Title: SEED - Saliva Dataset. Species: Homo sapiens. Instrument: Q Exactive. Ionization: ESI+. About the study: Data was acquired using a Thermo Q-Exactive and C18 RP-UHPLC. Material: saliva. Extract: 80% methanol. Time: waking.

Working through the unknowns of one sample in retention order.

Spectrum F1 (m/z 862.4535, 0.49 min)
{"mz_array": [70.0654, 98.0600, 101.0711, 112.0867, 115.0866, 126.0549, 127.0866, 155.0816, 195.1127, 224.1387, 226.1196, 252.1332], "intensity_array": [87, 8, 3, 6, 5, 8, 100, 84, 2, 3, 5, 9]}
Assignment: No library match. Formula: undetermined. By mass alone: 155.0816 C7H11N2O2+, 127.0866 C6H11N2O+, 126.0549 C6H8NO2+, 115.0866 C5H11N2O+, 112.0867 C5H10N3+, 98.0600 C5H8NO+, 70.0654 C4H8N+. Often a marker: 70.0654 (proline immonium); isomers are possible.

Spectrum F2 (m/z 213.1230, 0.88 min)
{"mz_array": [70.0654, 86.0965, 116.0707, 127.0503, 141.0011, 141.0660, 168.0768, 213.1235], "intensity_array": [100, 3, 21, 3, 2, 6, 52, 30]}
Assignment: [M+H]+ of C10H16N2O3; a weak lead is Pro-Pro, O=C(O)C1CCCN1C(=O)C1CCCN1 or something close to it. Class: Carboxylic acids and derivatives.
Possible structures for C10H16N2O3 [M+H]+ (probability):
  0.57 Pro-Pro, O=C(O)C1CCCN1C(=O)C1CCCN1
  0.43 something else
Peak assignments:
  m/z 213.1235 C10H17N2O3+ (precursor)
  m/z 141.0660 C6H9N2O2+ (loss of C4H8O)
  m/z 116.0707 C5H10NO2+ (loss of C5H7NO)
  m/z 70.0654 C4H8N+ (loss of C6H9NO3)

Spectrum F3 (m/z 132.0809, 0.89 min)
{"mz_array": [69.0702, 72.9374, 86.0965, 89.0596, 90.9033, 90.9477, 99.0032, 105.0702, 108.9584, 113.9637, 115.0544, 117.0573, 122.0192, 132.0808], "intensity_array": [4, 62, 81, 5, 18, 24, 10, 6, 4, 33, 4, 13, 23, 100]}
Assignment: Tentative composition C9H10N+. Some main peaks are unassigned, so the spectrum may be mixed.

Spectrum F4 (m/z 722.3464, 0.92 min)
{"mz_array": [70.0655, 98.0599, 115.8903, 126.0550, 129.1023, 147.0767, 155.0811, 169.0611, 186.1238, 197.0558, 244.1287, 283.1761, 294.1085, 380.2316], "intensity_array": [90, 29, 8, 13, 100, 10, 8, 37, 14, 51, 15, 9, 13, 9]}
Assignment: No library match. Formula: undetermined. By mass alone: 169.0611 C7H9N2O3+, 147.0767 C5H11N2O3+, 129.1023 C6H13N2O+, 126.0550 C6H8NO2+, 98.0599 C5H8NO+, 70.0655 C4H8N+. Often a marker: 70.0655 (proline immonium); isomers are possible.

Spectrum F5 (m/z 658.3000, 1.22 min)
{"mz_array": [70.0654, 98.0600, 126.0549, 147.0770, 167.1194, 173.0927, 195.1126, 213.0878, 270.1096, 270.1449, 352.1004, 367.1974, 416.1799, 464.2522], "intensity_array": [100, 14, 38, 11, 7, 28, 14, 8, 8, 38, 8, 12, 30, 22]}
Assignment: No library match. Formula: undetermined. By mass alone: 173.0927 C7H13N2O3+, 147.0770 C5H11N2O3+, 126.0549 C6H8NO2+, 98.0600 C5H8NO+, 70.0654 C4H8N+. Often a marker: 70.0654 (proline immonium); isomers are possible.

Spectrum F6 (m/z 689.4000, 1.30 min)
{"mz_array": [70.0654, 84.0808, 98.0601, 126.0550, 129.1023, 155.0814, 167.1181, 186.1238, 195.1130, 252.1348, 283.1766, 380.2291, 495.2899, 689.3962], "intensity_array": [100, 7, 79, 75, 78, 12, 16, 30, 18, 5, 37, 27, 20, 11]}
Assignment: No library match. Formula: undetermined. By mass alone: 167.1181 C9H15N2O+, 155.0814 C7H11N2O2+, 129.1023 C6H13N2O+, 126.0550 C6H8NO2+, 98.0601 C5H8NO+, 84.0808 C5H10N+, 70.0654 C4H8N+. Often a marker: 70.0654 (proline immonium); isomers are possible.

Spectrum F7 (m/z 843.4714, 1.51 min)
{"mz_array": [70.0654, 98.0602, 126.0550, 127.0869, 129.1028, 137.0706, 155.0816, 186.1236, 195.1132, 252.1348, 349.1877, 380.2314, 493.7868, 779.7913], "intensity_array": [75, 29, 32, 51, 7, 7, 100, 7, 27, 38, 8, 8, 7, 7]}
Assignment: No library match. Formula: undetermined. By mass alone: 155.0816 C7H11N2O2+, 137.0706 C7H9N2O+, 129.1028 C6H13N2O+, 127.0869 C6H11N2O+, 126.0550 C6H8NO2+, 98.0602 C5H8NO+, 70.0654 C4H8N+. Often a marker: 70.0654 (proline immonium); isomers are possible.

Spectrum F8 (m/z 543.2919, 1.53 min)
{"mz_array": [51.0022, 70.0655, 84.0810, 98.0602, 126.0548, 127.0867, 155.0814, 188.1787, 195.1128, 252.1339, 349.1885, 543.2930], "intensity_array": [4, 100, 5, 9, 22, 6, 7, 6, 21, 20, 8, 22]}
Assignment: Tentative composition C27H39N6O6+. Another ion of the same compound would help confirm this.
Peak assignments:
  m/z 543.2930 C27H39N6O6+ (precursor)
  m/z 252.1339 C12H18N3O3+
  m/z 195.1128 C10H15N2O2+
  m/z 155.0814 C7H11N2O2+
  m/z 127.0867 C6H11N2O+
  m/z 126.0548 C6H8NO2+
  m/z 98.0602 C5H8NO+
  m/z 84.0810 C5H10N+
  m/z 70.0655 C4H8N+

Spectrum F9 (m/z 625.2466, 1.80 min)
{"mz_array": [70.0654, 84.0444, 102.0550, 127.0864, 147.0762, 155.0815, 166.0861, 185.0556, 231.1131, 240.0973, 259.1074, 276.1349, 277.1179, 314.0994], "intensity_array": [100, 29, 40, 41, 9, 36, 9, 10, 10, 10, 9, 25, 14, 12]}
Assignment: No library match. Formula candidates: C26H37N6O12+ 0.13. By mass alone: 155.0815 C7H11N2O2+, 147.0762 C5H11N2O3+, 127.0864 C6H11N2O+, 102.0550 C4H8NO2+, 84.0444 C4H6NO+, 70.0654 C4H8N+. Often a marker: 84.0444 (glutamate or glutamine fragment), 70.0654 (proline immonium); isomers are possible.

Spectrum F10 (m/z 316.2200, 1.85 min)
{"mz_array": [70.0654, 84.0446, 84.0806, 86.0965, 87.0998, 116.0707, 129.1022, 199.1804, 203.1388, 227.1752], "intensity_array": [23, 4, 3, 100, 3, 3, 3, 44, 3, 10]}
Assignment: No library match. Formula: undetermined. By mass alone: 86.0965 C5H12N+, 70.0654 C4H8N+. Often a marker: 86.0965 (leucine or isoleucine immonium), 70.0654 (proline immonium); isomers are possible.

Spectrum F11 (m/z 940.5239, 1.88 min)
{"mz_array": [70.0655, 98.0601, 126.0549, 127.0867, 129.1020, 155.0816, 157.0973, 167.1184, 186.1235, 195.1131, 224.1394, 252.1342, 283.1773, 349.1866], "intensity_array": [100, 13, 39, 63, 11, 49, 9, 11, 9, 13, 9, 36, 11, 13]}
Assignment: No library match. Formula: undetermined. By mass alone: 167.1184 C9H15N2O+, 157.0973 C7H13N2O2+, 155.0816 C7H11N2O2+, 129.1020 C6H13N2O+, 127.0867 C6H11N2O+, 126.0549 C6H8NO2+, 98.0601 C5H8NO+, 70.0655 C4H8N+. Often a marker: 70.0655 (proline immonium); isomers are possible.

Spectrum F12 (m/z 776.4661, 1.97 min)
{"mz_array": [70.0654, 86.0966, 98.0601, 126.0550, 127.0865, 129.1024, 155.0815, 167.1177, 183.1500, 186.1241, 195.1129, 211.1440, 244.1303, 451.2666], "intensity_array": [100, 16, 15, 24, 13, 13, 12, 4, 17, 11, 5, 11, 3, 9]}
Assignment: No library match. Formula: undetermined. By mass alone: 155.0815 C7H11N2O2+, 129.1024 C6H13N2O+, 127.0865 C6H11N2O+, 126.0550 C6H8NO2+, 98.0601 C5H8NO+, 86.0966 C5H12N+, 70.0654 C4H8N+. Often a marker: 86.0966 (leucine or isoleucine immonium), 70.0654 (proline immonium); isomers are possible.

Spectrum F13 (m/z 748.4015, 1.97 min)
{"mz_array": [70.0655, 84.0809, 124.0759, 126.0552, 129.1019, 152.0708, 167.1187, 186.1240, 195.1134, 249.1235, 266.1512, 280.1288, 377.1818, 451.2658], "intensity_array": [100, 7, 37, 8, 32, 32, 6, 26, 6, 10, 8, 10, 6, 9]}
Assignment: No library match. Formula: undetermined. By mass alone: 152.0708 C8H10NO2+, 129.1019 C6H13N2O+, 126.0552 C6H8NO2+, 124.0759 C7H10NO+, 84.0809 C5H10N+, 70.0655 C4H8N+. Often a marker: 70.0655 (proline immonium); isomers are possible.

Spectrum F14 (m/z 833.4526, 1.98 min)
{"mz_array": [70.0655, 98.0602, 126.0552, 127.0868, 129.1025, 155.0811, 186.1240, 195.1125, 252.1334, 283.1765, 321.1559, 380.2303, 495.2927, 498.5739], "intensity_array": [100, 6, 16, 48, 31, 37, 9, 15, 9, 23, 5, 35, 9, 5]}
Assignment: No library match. Formula: undetermined. By mass alone: 129.1025 C6H13N2O+, 127.0868 C6H11N2O+, 126.0552 C6H8NO2+, 98.0602 C5H8NO+, 70.0655 C4H8N+. Often a marker: 70.0655 (proline immonium); isomers are possible.

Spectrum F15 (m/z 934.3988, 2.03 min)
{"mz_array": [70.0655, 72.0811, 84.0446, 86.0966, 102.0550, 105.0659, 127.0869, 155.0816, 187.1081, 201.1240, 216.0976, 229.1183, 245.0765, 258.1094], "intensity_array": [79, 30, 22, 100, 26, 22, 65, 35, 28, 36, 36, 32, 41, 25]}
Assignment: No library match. Formula: undetermined. By mass alone: 155.0816 C7H11N2O2+, 127.0869 C6H11N2O+, 105.0659 C3H9N2O2+, 102.0550 C4H8NO2+, 86.0966 C5H12N+, 84.0446 C4H6NO+, 72.0811 C4H10N+, 70.0655 C4H8N+. Often a marker: 86.0966 (leucine or isoleucine immonium), 84.0446 (glutamate or glutamine fragment), 70.0655 (proline immonium); isomers are possible.

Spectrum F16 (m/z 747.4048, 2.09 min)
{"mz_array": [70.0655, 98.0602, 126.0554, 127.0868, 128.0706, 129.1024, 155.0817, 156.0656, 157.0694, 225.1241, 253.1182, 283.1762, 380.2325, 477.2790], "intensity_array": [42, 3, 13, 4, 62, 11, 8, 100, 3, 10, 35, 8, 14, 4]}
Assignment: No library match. Formula: undetermined. By mass alone: 156.0656 C7H10NO3+, 155.0817 C7H11N2O2+, 129.1024 C6H13N2O+, 128.0706 C6H10NO2+, 126.0554 C6H8NO2+, 70.0655 C4H8N+. Often a marker: 70.0655 (proline immonium); isomers are possible.

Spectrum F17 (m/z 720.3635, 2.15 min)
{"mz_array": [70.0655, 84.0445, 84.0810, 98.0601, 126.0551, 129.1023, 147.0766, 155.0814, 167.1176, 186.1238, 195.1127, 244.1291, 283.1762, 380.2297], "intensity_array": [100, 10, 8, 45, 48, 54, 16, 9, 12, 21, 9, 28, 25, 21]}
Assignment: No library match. Formula: undetermined. By mass alone: 167.1176 C9H15N2O+, 155.0814 C7H11N2O2+, 147.0766 C5H11N2O3+, 129.1023 C6H13N2O+, 126.0551 C6H8NO2+, 98.0601 C5H8NO+, 84.0810 C5H10N+, 84.0445 C4H6NO+, 70.0655 C4H8N+. Often a marker: 70.0655 (proline immonium); isomers are possible.

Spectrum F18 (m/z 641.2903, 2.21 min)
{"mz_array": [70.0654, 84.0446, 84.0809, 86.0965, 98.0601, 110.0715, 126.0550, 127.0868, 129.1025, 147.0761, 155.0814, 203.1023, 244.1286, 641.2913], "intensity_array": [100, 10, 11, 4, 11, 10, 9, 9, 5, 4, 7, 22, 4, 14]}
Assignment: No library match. Formula: undetermined. By mass alone: 155.0814 C7H11N2O2+, 127.0868 C6H11N2O+, 126.0550 C6H8NO2+, 110.0715 C5H8N3+, 98.0601 C5H8NO+, 84.0809 C5H10N+, 84.0446 C4H6NO+, 70.0654 C4H8N+. Often a marker: 70.0654 (proline immonium); isomers are possible.

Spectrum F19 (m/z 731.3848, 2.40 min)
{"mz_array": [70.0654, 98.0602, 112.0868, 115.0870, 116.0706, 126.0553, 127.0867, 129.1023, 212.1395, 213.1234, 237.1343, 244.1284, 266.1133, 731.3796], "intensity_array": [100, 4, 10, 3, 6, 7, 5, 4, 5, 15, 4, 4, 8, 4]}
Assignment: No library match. Formula: undetermined. By mass alone: 126.0553 C6H8NO2+, 116.0706 C5H10NO2+, 112.0868 C5H10N3+, 70.0654 C4H8N+. Often a marker: 70.0654 (proline immonium); isomers are possible.

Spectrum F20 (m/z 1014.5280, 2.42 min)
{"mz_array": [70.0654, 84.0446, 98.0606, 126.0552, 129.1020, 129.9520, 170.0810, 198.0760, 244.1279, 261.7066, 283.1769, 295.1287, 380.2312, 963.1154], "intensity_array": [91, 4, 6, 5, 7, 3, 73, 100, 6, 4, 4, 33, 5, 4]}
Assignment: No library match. Formula: undetermined. By mass alone: 170.0810 C8H12NO3+, 129.1020 C6H13N2O+, 126.0552 C6H8NO2+, 98.0606 C5H8NO+, 70.0654 C4H8N+. Often a marker: 70.0654 (proline immonium); isomers are possible.

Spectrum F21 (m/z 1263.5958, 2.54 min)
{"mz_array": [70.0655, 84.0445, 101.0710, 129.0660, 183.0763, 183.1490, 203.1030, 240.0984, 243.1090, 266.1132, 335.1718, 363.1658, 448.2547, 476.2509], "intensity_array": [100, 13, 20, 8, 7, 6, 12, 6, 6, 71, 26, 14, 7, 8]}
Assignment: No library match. Formula: undetermined. By mass alone: 129.0660 C5H9N2O2+, 101.0710 C4H9N2O+, 84.0445 C4H6NO+, 70.0655 C4H8N+. Often a marker: 70.0655 (proline immonium); isomers are possible.

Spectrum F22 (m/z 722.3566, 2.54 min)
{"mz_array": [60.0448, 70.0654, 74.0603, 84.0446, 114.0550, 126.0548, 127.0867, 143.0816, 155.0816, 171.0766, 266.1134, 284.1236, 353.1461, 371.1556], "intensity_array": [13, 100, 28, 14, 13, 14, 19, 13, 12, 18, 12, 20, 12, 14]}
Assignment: Likely formula C29H51N7O14 ([M+H]+, ion C29H52N7O14+). Class: Carboxylic acids and derivatives. This scan alone may not settle the call.
Peak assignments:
  m/z 353.1461 C15H21N4O6+
  m/z 284.1236 C12H18N3O5+
  m/z 266.1134 C12H16N3O4+
  m/z 171.0766 C7H11N2O3+
  m/z 155.0816 C7H11N2O2+
  m/z 143.0816 C6H11N2O2+
  m/z 127.0867 C6H11N2O+
  m/z 126.0548 C6H8NO2+
  m/z 114.0550 C5H8NO2+
  m/z 84.0446 C4H6NO+
  m/z 74.0603 C3H8NO+
  m/z 70.0654 C4H8N+
  m/z 60.0448 C2H6NO+

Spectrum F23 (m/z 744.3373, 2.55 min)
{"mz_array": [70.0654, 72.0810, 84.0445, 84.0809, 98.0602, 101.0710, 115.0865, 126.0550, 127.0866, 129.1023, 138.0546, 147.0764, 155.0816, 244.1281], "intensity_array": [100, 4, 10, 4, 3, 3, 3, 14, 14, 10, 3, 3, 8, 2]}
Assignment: Likely formula C29H51N7O14 ([M+Na]+, ion C29H51N7NaO14+). Another ion of the same compound would help confirm this.
Peak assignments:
  m/z 155.0816 C7H11N2O2+
  m/z 129.1023 C6H13N2O+
  m/z 127.0866 C6H11N2O+
  m/z 126.0550 C6H8NO2+
  m/z 84.0445 C4H6NO+
  m/z 70.0654 C4H8N+

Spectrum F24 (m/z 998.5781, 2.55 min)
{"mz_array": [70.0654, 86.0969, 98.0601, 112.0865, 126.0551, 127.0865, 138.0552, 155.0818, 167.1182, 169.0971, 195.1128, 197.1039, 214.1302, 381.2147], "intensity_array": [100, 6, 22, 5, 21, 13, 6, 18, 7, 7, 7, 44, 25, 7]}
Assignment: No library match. Formula: undetermined. By mass alone: 169.0971 C8H13N2O2+, 167.1182 C9H15N2O+, 155.0818 C7H11N2O2+, 138.0552 C7H8NO2+, 127.0865 C6H11N2O+, 126.0551 C6H8NO2+, 98.0601 C5H8NO+, 86.0969 C5H12N+, 70.0654 C4H8N+. Often a marker: 70.0654 (proline immonium); isomers are possible.

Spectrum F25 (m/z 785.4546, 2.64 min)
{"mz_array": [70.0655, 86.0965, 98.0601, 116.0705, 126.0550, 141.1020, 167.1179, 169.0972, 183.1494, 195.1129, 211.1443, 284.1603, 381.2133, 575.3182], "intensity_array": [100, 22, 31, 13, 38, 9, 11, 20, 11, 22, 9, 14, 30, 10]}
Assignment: Likely formula C39H60N8O9 ([M+H]+, ion C39H61N8O9+). Class: Polypeptides.
Peak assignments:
  m/z 575.3182 C28H43N6O7+
  m/z 284.1603 C13H22N3O4+
  m/z 211.1443 C11H19N2O2+
  m/z 195.1129 C10H15N2O2+
  m/z 183.1494 C10H19N2O+
  m/z 169.0972 C8H13N2O2+
  m/z 167.1179 C9H15N2O+
  m/z 141.1020 C7H13N2O+
  m/z 126.0550 C6H8NO2+
  m/z 116.0705 C5H10NO2+
  m/z 98.0601 C5H8NO+
  m/z 86.0965 C5H12N+
  m/z 70.0655 C4H8N+

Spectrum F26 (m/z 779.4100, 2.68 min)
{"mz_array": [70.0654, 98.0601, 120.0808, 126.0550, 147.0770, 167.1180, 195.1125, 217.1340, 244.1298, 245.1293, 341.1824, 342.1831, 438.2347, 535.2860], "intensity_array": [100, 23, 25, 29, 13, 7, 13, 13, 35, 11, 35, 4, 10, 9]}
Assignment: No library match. Formula: undetermined. By mass alone: 167.1180 C9H15N2O+, 147.0770 C5H11N2O3+, 126.0550 C6H8NO2+, 120.0808 C8H10N+, 98.0601 C5H8NO+, 70.0654 C4H8N+. Often a marker: 120.0808 (phenylalanine immonium), 70.0654 (proline immonium); isomers are possible.

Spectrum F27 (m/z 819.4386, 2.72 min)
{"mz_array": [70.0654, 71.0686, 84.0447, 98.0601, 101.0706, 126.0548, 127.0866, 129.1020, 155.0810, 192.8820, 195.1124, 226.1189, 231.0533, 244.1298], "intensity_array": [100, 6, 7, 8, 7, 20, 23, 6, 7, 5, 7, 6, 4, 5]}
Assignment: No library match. Formula: undetermined. By mass alone: 129.1020 C6H13N2O+, 127.0866 C6H11N2O+, 126.0548 C6H8NO2+, 101.0706 C4H9N2O+, 98.0601 C5H8NO+, 84.0447 C4H6NO+, 70.0654 C4H8N+. Often a marker: 70.0654 (proline immonium); isomers are possible.

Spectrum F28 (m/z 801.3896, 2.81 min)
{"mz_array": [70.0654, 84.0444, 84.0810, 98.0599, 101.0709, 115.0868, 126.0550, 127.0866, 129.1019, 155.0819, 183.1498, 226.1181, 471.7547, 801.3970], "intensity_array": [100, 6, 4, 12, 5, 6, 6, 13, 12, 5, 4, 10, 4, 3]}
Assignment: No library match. Formula: undetermined. By mass alone: 129.1019 C6H13N2O+, 127.0866 C6H11N2O+, 126.0550 C6H8NO2+, 115.0868 C5H11N2O+, 101.0709 C4H9N2O+, 98.0599 C5H8NO+, 84.0444 C4H6NO+, 70.0654 C4H8N+. Often a marker: 70.0654 (proline immonium); isomers are possible.

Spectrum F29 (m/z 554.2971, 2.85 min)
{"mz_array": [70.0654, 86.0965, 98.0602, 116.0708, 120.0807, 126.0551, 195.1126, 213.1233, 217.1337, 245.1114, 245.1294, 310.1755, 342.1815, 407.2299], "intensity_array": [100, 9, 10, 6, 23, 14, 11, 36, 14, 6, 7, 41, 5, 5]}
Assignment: [M+H]+ of C29H39N5O6; a weak lead is NC(Cc1ccccc1)C(=O)N1CCCC1C(=O)N1CCCC1C(=O)N1CCCC1C(=O)N1CCCC1C(=O)O or something close to it. Class: Polypeptides.
Possible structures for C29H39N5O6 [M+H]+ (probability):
  0.61 NC(Cc1ccccc1)C(=O)N1CCCC1C(=O)N1CCCC1C(=O)N1CCCC1C(=O)N1CCCC1C(=O)O
  0.39 something else
Peak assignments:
  m/z 407.2299 C20H31N4O5+ (loss of C9H9NO)
  m/z 342.1815 C19H24N3O3+
  m/z 310.1755 C15H24N3O4+
  m/z 245.1294 C14H17N2O2+
  m/z 217.1337 C13H17N2O+
  m/z 213.1233 C10H17N2O3+
  m/z 195.1126 C10H15N2O2+
  m/z 126.0551 C6H8NO2+
  m/z 120.0807 C8H10N+
  m/z 116.0708 C5H10NO2+
  m/z 98.0602 C5H8NO+
  m/z 86.0965 C5H12N+
  m/z 70.0654 C4H8N+
